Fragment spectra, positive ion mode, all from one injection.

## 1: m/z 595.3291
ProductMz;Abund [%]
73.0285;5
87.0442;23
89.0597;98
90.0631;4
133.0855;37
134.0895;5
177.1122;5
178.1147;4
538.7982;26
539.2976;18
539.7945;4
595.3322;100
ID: C26H52NaO13+; most likely C26H52O13 as [M+Na]+. No structure assigned. Another ion of the same compound would help confirm this. Estimated probability 0.81. Eluted at 3.4 min.

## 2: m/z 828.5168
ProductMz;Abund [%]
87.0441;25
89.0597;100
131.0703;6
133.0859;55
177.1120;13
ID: Fragments: 177.1120 C8H17O4+, 131.0703 C6H11O3+, 89.0597 C4H9O2+, 87.0441 C4H7O2+. Likely OCCOCCOCCOCCOCCOCCOCCOCCOCCOCCOCCOCCOCCOCCOCCOCCOCCOCCO (C36H74O19, [M+NH4]+). Class: Organooxygen compounds. Estimated probability 0.70. Eluted at 3.4 min.
Chance of each structure for C36H74O19 [M+NH4]+: OCCOCCOCCOCCOCCOCCOCCOCCOCCOCCOCCOCCOCCOCCOCCOCCOCCOCCO (70%); none of these (30%)

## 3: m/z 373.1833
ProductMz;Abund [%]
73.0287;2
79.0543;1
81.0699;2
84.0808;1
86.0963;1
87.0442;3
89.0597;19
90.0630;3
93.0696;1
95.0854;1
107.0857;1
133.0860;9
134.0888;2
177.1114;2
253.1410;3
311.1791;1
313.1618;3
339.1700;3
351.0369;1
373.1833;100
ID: C16H30NaO8+; most likely C16H30O8 as [M+Na]+. No structure assigned. Another ion of the same compound would help confirm this. Estimated probability 0.87. Eluted at 3.4 min.

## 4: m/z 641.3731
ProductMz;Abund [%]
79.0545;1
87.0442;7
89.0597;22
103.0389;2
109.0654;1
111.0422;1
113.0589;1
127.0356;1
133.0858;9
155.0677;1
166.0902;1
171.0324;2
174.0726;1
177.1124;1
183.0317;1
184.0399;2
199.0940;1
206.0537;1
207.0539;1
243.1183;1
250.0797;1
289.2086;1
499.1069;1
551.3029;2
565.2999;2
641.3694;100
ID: Fragments with one fitting formula: 103.0389 C4H7O3+, 89.0597 C4H9O2+, 87.0442 C4H7O2+. Commonly read as 89.0597 (polyethylene glycol unit), though other structures fit. Eluted at 3.4 min.

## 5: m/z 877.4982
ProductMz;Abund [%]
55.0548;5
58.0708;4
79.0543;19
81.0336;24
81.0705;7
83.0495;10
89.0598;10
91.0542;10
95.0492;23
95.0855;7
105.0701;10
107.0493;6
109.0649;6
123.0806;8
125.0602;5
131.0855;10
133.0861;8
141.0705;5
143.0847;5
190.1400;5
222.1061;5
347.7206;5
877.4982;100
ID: Tentatively OCCOCCOCCOCCOCCOCCOCCOCCOCCOCCOCCOCCOCCOCCOCCOCCOCCOCCOCCO (C38H78O20, [M+Na]+). Another ion of the same compound would help confirm this. Estimated probability 0.68. Eluted at 3.4 min.

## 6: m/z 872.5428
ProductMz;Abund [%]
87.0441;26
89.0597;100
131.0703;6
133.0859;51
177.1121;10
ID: Fragments: 177.1121 C8H17O4+, 89.0597 C4H9O2+, 87.0441 C4H7O2+. Likely OCCOCCOCCOCCOCCOCCOCCOCCOCCOCCOCCOCCOCCOCCOCCOCCOCCOCCOCCO (C38H78O20, [M+NH4]+). Estimated probability 0.73. Eluted at 3.4 min.
Chance of each structure for C38H78O20 [M+NH4]+: OCCOCCOCCOCCOCCOCCOCCOCCOCCOCCOCCOCCOCCOCCOCCOCCOCCOCCOCCO (73%); none of these (27%)

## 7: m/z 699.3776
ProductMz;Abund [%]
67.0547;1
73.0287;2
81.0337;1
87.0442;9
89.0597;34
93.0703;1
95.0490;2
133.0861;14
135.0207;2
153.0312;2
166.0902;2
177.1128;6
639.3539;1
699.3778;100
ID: C30H60NaO16+; most likely C30H60O16 as [M+Na]+. No structure assigned. Another ion of the same compound would help confirm this. Estimated probability 0.71. Eluted at 3.5 min.

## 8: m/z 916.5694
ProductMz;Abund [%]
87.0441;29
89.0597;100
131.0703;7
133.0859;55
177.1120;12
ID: Peaks explained: 177.1120 C8H17O4+, 131.0703 C6H11O3+, 89.0597 C4H9O2+, 87.0441 C4H7O2+. Likely OCCOCCOCCOCCOCCOCCOCCOCCOCCOCCOCCOCCOCCOCCOCCOCCOCCOCCOCCOCCO (C40H82O21, [M+NH4]+). Class: Organooxygen compounds. Estimated probability 0.77. Eluted at 3.5 min.
Chance of each structure for C40H82O21 [M+NH4]+: OCCOCCOCCOCCOCCOCCOCCOCCOCCOCCOCCOCCOCCOCCOCCOCCOCCOCCOCCOCCO (77%); none of these (23%)

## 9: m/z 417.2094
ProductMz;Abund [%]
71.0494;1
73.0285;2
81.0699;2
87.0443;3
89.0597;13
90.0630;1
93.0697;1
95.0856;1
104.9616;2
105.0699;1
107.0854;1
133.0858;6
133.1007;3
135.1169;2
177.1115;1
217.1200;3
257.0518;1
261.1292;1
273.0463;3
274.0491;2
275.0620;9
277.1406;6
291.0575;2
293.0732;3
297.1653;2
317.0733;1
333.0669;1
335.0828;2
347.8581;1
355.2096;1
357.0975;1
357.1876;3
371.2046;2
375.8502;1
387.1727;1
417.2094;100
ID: C18H34NaO9+; most likely C18H34O9 as [M+Na]+. No structure assigned. Another ion of the same compound would help confirm this. Estimated probability 0.73. Eluted at 3.5 min.

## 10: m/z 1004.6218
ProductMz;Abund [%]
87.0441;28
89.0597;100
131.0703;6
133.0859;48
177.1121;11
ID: Main product ions: 89.0597 C4H9O2+, 87.0441 C4H7O2+. Likely OCCOCCOCCOCCOCCOCCOCCOCCOCCOCCOCCOCCOCCOCCOCCOCCOCCOCCOCCOCCOCCOCCO (C44H90O23, [M+NH4]+). Class: Organooxygen compounds. Estimated probability 0.75. Eluted at 3.6 min.
Chance of each structure for C44H90O23 [M+NH4]+: OCCOCCOCCOCCOCCOCCOCCOCCOCCOCCOCCOCCOCCOCCOCCOCCOCCOCCOCCOCCOCCOCCO (75%); none of these (25%)

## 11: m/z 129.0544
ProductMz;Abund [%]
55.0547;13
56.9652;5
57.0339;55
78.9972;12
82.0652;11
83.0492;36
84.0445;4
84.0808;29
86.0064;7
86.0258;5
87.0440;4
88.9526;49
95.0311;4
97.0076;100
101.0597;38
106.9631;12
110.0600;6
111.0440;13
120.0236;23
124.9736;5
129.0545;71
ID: Precursor loses H2O to 111.0440, CO to 101.0597, CH2O2 to 83.0492, C2H2O3 to 55.0547. Fragments with one fitting formula: 101.0597 C5H9O2+, 83.0492 C5H7O+, 57.0339 C3H5O+. Eluted at 3.6 min.

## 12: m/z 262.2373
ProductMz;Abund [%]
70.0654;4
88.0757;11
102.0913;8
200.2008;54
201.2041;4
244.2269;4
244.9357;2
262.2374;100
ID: Fragment formulas: 200.2008 C12H26NO+, 88.0757 C4H10NO+. Likely 2-[2-(2-hydroxyethoxy)ethyl-octylamino]ethanol, CCCCCCCCN(CCO)CCOCCO (C14H31NO3, [M+H]+). Class: Organonitrogen compounds. Estimated probability 0.70. Eluted at 3.7 min.
Chance of each structure for C14H31NO3 [M+H]+: 2-[2-(2-hydroxyethoxy)ethyl-octylamino]ethanol, CCCCCCCCN(CCO)CCOCCO (70%); none of these (30%)

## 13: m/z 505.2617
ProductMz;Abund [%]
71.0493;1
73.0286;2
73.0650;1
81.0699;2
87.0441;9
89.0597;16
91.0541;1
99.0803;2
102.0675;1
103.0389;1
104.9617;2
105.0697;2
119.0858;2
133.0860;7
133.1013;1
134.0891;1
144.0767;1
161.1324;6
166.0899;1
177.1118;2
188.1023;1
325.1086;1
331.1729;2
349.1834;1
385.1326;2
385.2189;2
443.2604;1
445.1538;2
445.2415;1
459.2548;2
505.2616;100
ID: C22H42NaO11+; most likely C22H42O11 as [M+Na]+. No structure assigned. Another ion of the same compound would help confirm this. Estimated probability 0.87. Eluted at 3.7 min.

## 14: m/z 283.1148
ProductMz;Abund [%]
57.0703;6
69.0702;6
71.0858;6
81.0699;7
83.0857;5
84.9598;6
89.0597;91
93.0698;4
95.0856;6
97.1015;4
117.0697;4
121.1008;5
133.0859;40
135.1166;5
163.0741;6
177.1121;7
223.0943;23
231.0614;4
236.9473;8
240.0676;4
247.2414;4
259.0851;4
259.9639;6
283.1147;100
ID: C12H20NaO6+; most likely C12H20O6 as [M+Na]+. No structure assigned. Estimated probability 0.86. Eluted at 3.7 min.

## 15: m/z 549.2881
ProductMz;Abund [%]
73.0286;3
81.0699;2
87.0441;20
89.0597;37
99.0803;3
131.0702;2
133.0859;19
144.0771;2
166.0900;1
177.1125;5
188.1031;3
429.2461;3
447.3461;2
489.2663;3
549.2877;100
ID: Fragments with one fitting formula: 99.0803 C6H11O+, 89.0597 C4H9O2+, 87.0441 C4H7O2+. Commonly read as 89.0597 (polyethylene glycol unit), though other structures fit. Eluted at 3.7 min.

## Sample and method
Sample origin: Homo sapiens
Instrument: Q Exactive
Study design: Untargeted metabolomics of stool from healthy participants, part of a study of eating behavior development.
Extract: ethanol-water (9:1)
Clinical group: healthy
Method: C18 RP-UHPLC, Q Exactive, positive mode
Material: stool
Study: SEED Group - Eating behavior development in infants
Keywords: Metabolomics
